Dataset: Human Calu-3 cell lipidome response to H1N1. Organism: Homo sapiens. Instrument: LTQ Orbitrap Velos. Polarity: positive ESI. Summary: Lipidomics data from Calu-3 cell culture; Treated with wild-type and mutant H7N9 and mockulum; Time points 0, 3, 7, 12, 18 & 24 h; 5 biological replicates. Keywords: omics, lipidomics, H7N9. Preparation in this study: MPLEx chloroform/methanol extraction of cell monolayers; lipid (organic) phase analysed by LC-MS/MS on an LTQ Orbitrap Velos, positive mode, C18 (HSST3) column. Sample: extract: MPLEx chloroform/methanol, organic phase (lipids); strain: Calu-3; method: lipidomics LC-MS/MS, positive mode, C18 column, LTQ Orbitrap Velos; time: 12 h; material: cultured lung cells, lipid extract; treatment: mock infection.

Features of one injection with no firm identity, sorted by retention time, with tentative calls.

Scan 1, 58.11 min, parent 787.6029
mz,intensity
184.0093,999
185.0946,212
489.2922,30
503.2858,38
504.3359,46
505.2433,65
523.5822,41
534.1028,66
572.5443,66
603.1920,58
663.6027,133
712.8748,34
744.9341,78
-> Ion formula probably C44H85NO8P+. What was isolated is the M+1 isotope of that ion.

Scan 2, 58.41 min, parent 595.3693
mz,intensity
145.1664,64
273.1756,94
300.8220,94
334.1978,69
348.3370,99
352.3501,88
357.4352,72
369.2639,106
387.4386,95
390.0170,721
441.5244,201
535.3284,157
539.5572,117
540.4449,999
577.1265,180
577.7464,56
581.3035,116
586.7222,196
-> Composition C40H52O2P+; not identified further. This scan alone may not settle the call.

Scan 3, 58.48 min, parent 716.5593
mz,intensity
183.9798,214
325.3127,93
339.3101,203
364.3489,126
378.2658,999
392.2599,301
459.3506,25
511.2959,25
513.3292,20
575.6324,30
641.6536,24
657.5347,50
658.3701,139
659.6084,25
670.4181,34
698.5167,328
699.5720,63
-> Composition C40H79NO7P+; not identified further. This scan alone may not settle the call.

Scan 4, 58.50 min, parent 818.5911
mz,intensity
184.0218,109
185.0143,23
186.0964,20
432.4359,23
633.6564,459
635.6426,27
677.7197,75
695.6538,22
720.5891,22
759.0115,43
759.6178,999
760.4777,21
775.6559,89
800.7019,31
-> Ion formula probably C44H85NO10P+. This scan alone may not settle the call.

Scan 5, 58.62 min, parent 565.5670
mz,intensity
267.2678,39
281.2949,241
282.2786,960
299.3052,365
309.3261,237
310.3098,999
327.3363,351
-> [M+H]+ of C36H72N2O2; a weak lead is N-[2-(hexadecanoylamino)ethyl]octadecanamide, CCCCCCCCCCCCCCCCCC(=O)NCCNC(=O)CCCCCCCCCCCCCCC or something close to it. Class: Fatty Acyls. (p = 0.52).
Ranked candidates for C36H72N2O2 [M+H]+: N-[2-(hexadecanoylamino)ethyl]octadecanamide, CCCCCCCCCCCCCCCCCC(=O)NCCNC(=O)CCCCCCCCCCCCCCC: 44%; something else: 56%
Fragment ions: 327.3363 = C20H43N2O+; 310.3098 = C20H40NO+; 309.3261 = C20H41N2+; 299.3052 = C18H39N2O+; 282.2786 = C18H36NO+; 281.2949 = C18H37N2+

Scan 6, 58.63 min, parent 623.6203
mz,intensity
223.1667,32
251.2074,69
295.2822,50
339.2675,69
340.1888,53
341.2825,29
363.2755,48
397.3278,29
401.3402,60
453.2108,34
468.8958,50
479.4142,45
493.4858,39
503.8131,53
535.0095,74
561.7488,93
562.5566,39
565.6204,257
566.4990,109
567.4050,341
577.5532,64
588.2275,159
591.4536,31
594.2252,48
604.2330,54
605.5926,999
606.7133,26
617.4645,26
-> Reads as inorganic or metal-containing ion. This scan alone may not settle the call. (p = 0.78)

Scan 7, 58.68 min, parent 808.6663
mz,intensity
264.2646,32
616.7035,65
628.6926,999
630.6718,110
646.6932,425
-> Composition C48H90NO8+; not identified further. This scan alone may not settle the call.

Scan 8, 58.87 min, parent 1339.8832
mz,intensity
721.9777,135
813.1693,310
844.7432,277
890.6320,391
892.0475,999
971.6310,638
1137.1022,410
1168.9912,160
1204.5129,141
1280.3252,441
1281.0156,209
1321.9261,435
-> Ion formula probably C68H127N2O23+. This ion alone may not settle the call.

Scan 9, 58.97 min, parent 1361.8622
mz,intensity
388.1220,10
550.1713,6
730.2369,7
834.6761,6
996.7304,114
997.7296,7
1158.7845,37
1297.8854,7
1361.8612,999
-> Ion C68H126N2NaO23+, likely [M+Na]+ of C68H126N2O23; structure open. (p = 0.84).
Ranked candidates for C68H126N2O23 [M+Na]+: Gb4Cer d18:1/24:0, CCCCCCCCCCCCCC=CC(O)C(COC1OC(CO)C(OC2OC(CO)C(OC3OC(CO)C(O)C(OC4OC(CO)C(O)C(O)C4NC(C)=O)C3O)C(O)C2O)C(O)C1O)NC(=O)CCCCCCCCCCCCCCCCCCCCCCC: 12%; something else: 88%
Fragment ions: 1361.8612 = C68H126N2NaO23+ precursor; 1158.7845 = C60H113NNaO18+

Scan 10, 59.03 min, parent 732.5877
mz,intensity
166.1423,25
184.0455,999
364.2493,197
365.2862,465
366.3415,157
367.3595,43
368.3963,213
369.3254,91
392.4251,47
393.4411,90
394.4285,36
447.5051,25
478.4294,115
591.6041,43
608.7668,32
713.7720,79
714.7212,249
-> Ion formula probably C41H83NO7P+. This scan alone may not settle the call.

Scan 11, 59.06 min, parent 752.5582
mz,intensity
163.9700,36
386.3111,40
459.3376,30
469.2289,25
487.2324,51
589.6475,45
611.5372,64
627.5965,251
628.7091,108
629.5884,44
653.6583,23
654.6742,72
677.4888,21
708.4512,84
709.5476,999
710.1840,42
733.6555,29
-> Ion formula probably C43H79NO7P+.

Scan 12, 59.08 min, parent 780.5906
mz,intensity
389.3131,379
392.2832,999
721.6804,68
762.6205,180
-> Ion formula probably C45H83NO7P+. Class: Glycerophospholipids. (p = 0.83)

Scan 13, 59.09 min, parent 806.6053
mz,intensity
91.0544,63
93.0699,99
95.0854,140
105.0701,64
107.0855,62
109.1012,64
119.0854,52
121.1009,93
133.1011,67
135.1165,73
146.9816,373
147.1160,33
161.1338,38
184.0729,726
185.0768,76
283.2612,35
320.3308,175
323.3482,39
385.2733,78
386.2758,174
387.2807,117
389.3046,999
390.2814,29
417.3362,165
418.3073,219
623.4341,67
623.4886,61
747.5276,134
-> Ion formula probably C47H85NO7P+. (p = 0.80).
Fragment ions: 418.3073 = C22H45NO4P+; 417.3362 = C27H45O3+; 389.3046 = C25H41O3+; 385.2733 = C25H37O3+; 320.3308 = C22H42N+; 184.0729 = C5H15NO4P+; 135.1165 = C10H15+; 133.1011 = C10H13+; 121.1009 = C9H13+; 119.0854 = C9H11+; 109.1012 = C8H13+; 107.0855 = C8H11+; 105.0701 = C8H9+; 95.0854 = C7H11+; 93.0699 = C7H9+; 91.0544 = C7H7+

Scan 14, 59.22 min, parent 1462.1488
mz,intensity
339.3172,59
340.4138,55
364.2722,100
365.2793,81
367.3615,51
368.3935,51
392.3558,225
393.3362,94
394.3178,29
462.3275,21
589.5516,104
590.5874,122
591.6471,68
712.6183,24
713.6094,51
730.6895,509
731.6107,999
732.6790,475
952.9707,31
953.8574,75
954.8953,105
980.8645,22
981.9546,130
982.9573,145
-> Ion formula probably C80H164N2NaO14P2+. This ion alone may not settle the call. Much of the strong signal is not assigned to this ion.

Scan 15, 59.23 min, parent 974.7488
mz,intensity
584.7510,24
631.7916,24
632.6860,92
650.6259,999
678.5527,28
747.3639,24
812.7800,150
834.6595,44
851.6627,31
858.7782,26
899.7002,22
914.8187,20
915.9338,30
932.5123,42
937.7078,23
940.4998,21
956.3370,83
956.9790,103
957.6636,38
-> Composition C54H104NO13+; not identified further. This scan alone may not settle the call.

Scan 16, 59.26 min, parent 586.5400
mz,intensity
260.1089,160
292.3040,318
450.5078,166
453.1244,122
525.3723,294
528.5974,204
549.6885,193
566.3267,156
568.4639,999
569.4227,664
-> Ion formula probably C35H72NO5+.

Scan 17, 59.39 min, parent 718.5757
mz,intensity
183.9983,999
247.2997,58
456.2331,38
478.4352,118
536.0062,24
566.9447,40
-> Ion formula probably C40H81NO7P+. This scan alone may not settle the call. Much of the strong signal is not assigned to this ion.

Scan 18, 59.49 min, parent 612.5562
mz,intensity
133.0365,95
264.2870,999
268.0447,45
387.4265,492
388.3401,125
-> Ion formula probably C37H74NO5+.

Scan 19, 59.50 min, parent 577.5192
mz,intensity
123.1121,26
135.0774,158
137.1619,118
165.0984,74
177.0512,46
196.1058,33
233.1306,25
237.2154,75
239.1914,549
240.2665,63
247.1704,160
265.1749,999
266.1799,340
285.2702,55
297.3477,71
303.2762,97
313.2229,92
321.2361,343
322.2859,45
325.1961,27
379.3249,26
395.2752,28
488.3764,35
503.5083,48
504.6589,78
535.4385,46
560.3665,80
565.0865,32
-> Composition C37H69O4+; not identified further. This scan alone may not settle the call.
